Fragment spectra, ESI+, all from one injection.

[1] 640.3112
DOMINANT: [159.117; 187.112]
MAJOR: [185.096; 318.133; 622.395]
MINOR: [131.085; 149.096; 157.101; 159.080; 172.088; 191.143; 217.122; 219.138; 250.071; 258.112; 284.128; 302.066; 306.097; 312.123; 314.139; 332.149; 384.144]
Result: Tentative formulas, best first: C35H46NO10+ 0.52. Assuming C35H46NO10+: main product ions: 384.144 C21H22NO6+, 332.149 C18H22NO5+, 318.133 C17H20NO5+, 314.139 C18H20NO4+, 312.123 C18H18NO4+, 306.097 C15H16NO6+, 302.066 C15H12NO6+, 284.128 C17H18NO3+, 258.112 C15H16NO3+, 250.071 C12H12NO5+, 219.138 C14H19O2+, 217.122 C14H17O2+, 191.143 C13H19O+, 187.112 C13H15O+, 185.096 C13H13O+, 159.117 C12H15+, 159.080 C11H11O+, 157.101 C12H13+, 149.096 C10H13O+, 131.085 C10H11+. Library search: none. It comes off at 5.1 min.

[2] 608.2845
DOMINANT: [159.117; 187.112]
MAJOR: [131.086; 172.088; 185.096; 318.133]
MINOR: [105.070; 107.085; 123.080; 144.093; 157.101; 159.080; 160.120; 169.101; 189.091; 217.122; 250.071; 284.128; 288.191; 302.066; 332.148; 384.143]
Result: Tentative formulas, best first: C34H42NO9+ 0.62. Assuming C34H42NO9+: main product ions: 384.143 C21H22NO6+, 332.148 C18H22NO5+, 318.133 C17H20NO5+, 302.066 C15H12NO6+, 284.128 C17H18NO3+, 250.071 C12H12NO5+, 217.122 C14H17O2+, 189.091 C12H13O2+, 187.112 C13H15O+, 185.096 C13H13O+, 169.101 C13H13+, 159.117 C12H15+, 159.080 C11H11O+, 157.101 C12H13+, 131.086 C10H11+, 123.080 C8H11O+, 107.085 C8H11+, 105.070 C8H9+. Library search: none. It comes off at 5.1 min.

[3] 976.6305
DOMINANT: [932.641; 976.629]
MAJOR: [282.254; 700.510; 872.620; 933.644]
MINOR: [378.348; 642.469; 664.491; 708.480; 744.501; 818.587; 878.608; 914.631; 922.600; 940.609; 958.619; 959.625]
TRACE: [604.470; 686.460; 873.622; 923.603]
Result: Losses from the precursor: H2O to 958.619, CO2 to 932.641, 3 H2O to 922.600. No formula scored well. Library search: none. It comes off at 5.1 min.

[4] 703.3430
DOMINANT: [159.117 [C12H15+]; 187.112 [C13H15O+]]
MAJOR: [172.088 [C12H12O+•]; 500.243; 518.253; 560.264 [C33H38NO7+]; 578.274 [C33H40NO8+]]
MINOR: [107.085 [C8H11+]; 131.085 [C10H11+]; 145.101 [C11H13+]; 159.080 [C11H11O+]; 169.101 [C13H13+]; 188.115; 328.081 [C17H14NO6+]; 382.165 [C22H24NO5+]; 394.164 [C23H24NO5+]; 424.175 [C24H26NO6+]; 501.246; 502.224; 519.256; 542.253 [C33H36NO6+]; 579.277]
Result: Tentative composition C36H51N2O12+. It comes off at 5.1 min.

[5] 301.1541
DOMINANT: [214.122 [C14H16NO+ (loss of C3H5NO2)]; 242.117 [C15H16NO2+ (loss of C2H5NO)]]
MAJOR: [260.128 [C15H18NO3+ (loss of C2H3N)]]
MINOR: [123.080 [C8H11O+]; 162.127 [C11H16N+]; 188.107 [C12H14NO+]; 215.126; 218.117 [C13H16NO2+ (loss of C4H5NO)]; 243.121]
TRACE: [101.060; 109.065; 125.060; 137.096; 172.112; 186.055; 200.070; 200.107; 224.107; 241.134; 259.144; 261.131; 274.107]
Result: Tentative composition C17H21N2O3+. It comes off at 5.2 min.

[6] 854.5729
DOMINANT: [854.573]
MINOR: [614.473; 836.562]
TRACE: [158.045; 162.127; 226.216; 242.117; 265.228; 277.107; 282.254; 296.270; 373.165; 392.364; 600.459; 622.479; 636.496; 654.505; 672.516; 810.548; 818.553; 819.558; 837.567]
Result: Losses from the precursor: H2O to 836.562, 2 H2O to 818.553. Fragments with one fitting formula: 162.127 C11H16N+, 158.045 C6H8NO4+. No formula scored well. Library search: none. It comes off at 5.2 min.

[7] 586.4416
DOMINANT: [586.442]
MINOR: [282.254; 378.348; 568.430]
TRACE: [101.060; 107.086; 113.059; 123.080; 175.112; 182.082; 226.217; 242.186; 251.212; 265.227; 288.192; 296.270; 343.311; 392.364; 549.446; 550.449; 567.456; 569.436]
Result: Losses from the precursor: H2O to 568.430. Tentative formulas, best first: C31H60N3O7+ 0.86. Top candidate: [M+H]+ of C31H59N3O7. Assuming C31H60N3O7+: assigned ions: 568.430 C31H58N3O6+, 392.364 C24H46N3O+, 378.348 C23H44N3O+, 296.270 C17H34N3O+, 288.192 C13H26N3O4+, 282.254 C16H32N3O+, 265.227 C16H29N2O+, 251.212 C15H27N2O+, 242.186 C12H24N3O2+, 226.217 C14H28NO+, 182.082 C9H12NO3+, 175.112 C12H15O+, 123.080 C8H11O+, 113.059 C6H9O2+, 107.086 C8H11+, 101.060 C5H9O2+. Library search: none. It comes off at 5.2 min.

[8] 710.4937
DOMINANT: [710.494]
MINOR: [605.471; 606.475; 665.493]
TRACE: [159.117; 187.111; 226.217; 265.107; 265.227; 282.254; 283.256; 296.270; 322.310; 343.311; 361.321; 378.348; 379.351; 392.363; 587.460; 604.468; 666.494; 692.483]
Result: Losses from the precursor: H2O to 692.483. Fragments with one fitting formula: 159.117 C12H15+. No formula scored well. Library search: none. It comes off at 5.2 min.

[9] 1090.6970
DOMINANT: [1046.708 [C54H100N3O16+ (loss of CO2)]; 1090.698 [C55H100N3O18+ (precursor)]]
MAJOR: [1028.697 [C54H98N3O15+ (loss of CH2O3)]; 1047.713]
MINOR: [282.255 [C16H32N3O+]; 296.269 [C17H34N3O+]; 656.484 [C35H66N3O8+]; 698.499; 712.510 [C38H70N3O9+]; 724.478; 730.521 [C38H72N3O10+]; 742.483 [C38H68N3O11+]; 756.500 [C39H70N3O11+]; 774.512 [C39H72N3O12+]; 986.687 [C52H96N3O14+]; 996.673 [C53H94N3O14+ (loss of C2H6O4)]; 1010.691 [C54H96N3O14+ (loss of CH4O4)]; 1014.686 [C53H96N3O15+ (loss of C2H4O3)]; 1040.664 [C54H94N3O16+ (loss of CH6O2)]; 1054.678 [C55H96N3O16+ (loss of 2 H2O)]; 1058.673 [C54H96N3O17+ (loss of CH4O)]; 1072.684]
Result: Ion C55H100N3O18+, likely [M+H]+ of C55H99N3O18; structure open. It comes off at 5.2 min.

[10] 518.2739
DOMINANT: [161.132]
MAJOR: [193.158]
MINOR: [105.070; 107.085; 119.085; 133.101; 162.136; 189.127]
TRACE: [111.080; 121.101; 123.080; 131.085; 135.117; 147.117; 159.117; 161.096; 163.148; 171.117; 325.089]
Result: Tentative formulas, best first: C28H40NO8+ 0.76. Assuming C28H40NO8+: assigned ions: 193.158 C13H21O+, 189.127 C13H17O+, 161.132 C12H17+, 133.101 C10H13+, 119.085 C9H11+, 107.085 C8H11+, 105.070 C8H9+. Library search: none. It comes off at 5.3 min.

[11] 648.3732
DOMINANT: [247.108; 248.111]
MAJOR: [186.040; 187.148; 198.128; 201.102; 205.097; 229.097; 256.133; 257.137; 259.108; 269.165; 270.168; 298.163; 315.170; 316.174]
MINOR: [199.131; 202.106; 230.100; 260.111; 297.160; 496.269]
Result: Tentative composition C35H54NO10+. A better scan would help confirm this. It comes off at 5.4 min.

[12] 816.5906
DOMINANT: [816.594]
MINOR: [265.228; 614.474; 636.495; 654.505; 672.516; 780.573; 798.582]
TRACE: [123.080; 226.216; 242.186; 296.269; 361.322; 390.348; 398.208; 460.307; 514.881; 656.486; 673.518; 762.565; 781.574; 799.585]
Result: Fragments with one fitting formula: 123.080 C8H11O+. No formula scored well. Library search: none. It comes off at 5.4 min.

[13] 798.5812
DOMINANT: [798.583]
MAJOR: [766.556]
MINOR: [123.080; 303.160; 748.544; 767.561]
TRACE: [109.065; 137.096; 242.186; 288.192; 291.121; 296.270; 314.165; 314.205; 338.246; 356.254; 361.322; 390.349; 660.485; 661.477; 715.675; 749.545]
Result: Losses from the precursor: CH4O to 766.556. Fragments with one fitting formula: 137.096 C9H13O+, 123.080 C8H11O+, 109.065 C7H9O+. No formula scored well. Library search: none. It comes off at 5.5 min.

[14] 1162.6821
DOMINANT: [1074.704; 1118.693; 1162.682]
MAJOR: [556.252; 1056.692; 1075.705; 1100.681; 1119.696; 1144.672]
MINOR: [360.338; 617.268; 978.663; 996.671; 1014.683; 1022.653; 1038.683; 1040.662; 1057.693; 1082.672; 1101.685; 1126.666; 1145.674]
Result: Losses from the precursor: H2O to 1144.672, CO2 to 1118.693. No formula scored well. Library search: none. It comes off at 5.7 min.

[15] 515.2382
DOMINANT: [152.034 [C7H6NO3+]; 159.117 [C12H15+]; 187.112 [C13H15O+]; 422.196 [C25H28NO5+ (loss of C2H7NO3)]]
MAJOR: [107.085 [C8H11+]; 121.065 [C8H9O+]; 147.080 [C10H11O+]; 154.050 [C7H8NO3+]; 159.080 [C11H11O+]; 172.088 [C12H12O+•]; 175.075 [C11H11O2+]; 192.102 [C11H14NO2+]; 236.092 [C12H14NO4+]; 269.153 [C18H21O2+]; 376.191 [C24H26NO3+]; 404.185 [C25H26NO4+]]
MINOR: [206.081 [C11H12NO3+]; 208.097 [C11H14NO3+]; 246.112 [C14H16NO3+]; 286.107 [C16H16NO4+]; 386.175 [C25H24NO3+]; 394.201 [C24H28NO4+]]
Result: Ion C27H35N2O8+, likely [M+H]+ of C27H34N2O8; structure open. It comes off at 5.7 min.

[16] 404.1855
DOMINANT: [404.185 [C25H26NO4+ (precursor)]]
MAJOR: [376.190 [C24H26NO3+ (loss of CO)]; 386.175 [C25H24NO3+ (loss of H2O)]]
MINOR: [101.060 [C5H9O2+]; 105.070 [C8H9+]; 107.085 [C8H11+]; 109.065 [C7H9O+]; 109.101 [C8H13+]; 113.060 [C6H9O2+]; 115.075 [C6H11O2+]; 121.065 [C8H9O+]; 123.080 [C8H11O+]; 123.117 [C9H15+]; 125.060 [C7H9O2+]; 127.075 [C7H11O2+]; 159.117 [C12H15+]; 169.086 [C9H13O3+]; 187.112 [C13H15O+]; 251.143 [C18H19O+]; 358.181 [C24H24NO2+ (loss of CH2O2)]; 362.175 [C23H24NO3+ (loss of C2H2O)]; 372.145]
Result: Tentative composition C25H26NO4+. It comes off at 5.7 min.

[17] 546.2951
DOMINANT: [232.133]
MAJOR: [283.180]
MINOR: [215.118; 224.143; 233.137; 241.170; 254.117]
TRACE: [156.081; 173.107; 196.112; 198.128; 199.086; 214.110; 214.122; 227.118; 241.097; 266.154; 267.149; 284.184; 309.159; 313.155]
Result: Tentative formulas, best first: C32H40N3O5+ 0.23. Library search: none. It comes off at 5.9 min.

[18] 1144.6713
DOMINANT: [1038.682 [C55H96N3O15+]; 1056.693 [C55H98N3O16+ (loss of C2O4)]; 1100.682 [C56H98N3O18+ (loss of CO2)]; 1144.672 [C57H98N3O20+ (precursor)]]
MAJOR: [978.661 [C53H92N3O13+]; 996.671 [C53H94N3O14+]; 1020.670 [C55H94N3O14+]; 1057.695; 1082.671 [C56H96N3O17+ (loss of CH2O3)]; 1101.684]
MINOR: [360.337 [C23H42N3+]; 676.526 [C39H70N3O6+]; 960.651 [C53H90N3O12+]; 997.675; 1002.659; 1022.649; 1039.685; 1040.661 [C54H94N3O16+]; 1058.670; 1064.660 [C56H94N3O16+ (loss of CH4O4)]; 1083.674; 1126.660 [C57H96N3O19+ (loss of H2O)]]
Result: Tentative composition C57H98N3O20+. It comes off at 5.9 min.

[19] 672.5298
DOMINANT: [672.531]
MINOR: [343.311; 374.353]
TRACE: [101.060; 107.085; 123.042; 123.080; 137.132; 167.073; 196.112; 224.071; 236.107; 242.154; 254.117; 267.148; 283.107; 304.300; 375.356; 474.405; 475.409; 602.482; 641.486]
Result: Tentative formulas, best first: C40H70N3O5+ 0.58. Assuming C40H70N3O5+: fragment formulas: 641.486 C39H65N2O5+, 475.409 C26H55N2O5+, 474.405 C29H52N3O2+, 374.353 C24H44N3+, 343.311 C23H39N2+, 304.300 C21H38N+, 283.107 C16H15N2O3+, 267.148 C17H19N2O+, 254.117 C16H16NO2+, 242.154 C16H20NO+, 236.107 C16H14NO+, 224.071 C14H10NO2+, 196.112 C14H14N+, 137.132 C10H17+, 123.080 C8H11O+, 107.085 C8H11+, 101.060 C5H9O2+. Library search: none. It comes off at 5.9 min.

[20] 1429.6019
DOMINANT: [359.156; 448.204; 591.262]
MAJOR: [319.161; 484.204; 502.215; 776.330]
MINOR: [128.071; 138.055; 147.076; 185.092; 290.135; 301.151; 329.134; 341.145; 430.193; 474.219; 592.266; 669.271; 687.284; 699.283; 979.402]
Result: Fragments with one fitting formula: 147.076 C5H11N2O3+, 138.055 C7H8NO2+. No formula scored well. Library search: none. It comes off at 6.0 min.

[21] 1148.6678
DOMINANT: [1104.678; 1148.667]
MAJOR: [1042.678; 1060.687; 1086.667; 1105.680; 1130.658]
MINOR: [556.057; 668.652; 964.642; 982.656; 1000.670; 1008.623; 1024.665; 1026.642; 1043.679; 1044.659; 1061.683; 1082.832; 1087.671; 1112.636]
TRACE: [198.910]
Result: Losses from the precursor: H2O to 1130.658, CO2 to 1104.678. No formula scored well. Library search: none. It comes off at 6.2 min.

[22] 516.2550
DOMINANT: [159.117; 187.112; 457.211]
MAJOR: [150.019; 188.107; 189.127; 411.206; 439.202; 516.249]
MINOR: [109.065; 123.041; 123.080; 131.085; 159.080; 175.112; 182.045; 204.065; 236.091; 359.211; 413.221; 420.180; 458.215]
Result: Fragments with one fitting formula: 159.117 C12H15+, 131.085 C10H11+, 123.080 C8H11O+, 109.065 C7H9O+. No formula scored well. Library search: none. It comes off at 6.2 min.

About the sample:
Source: Streptomyces sp.
Instrument: Q Exactive
Time: 14 days
Medium: ISP-2 agar
Extract: methanol
Method: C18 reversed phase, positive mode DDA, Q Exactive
Material: culture extract
Title: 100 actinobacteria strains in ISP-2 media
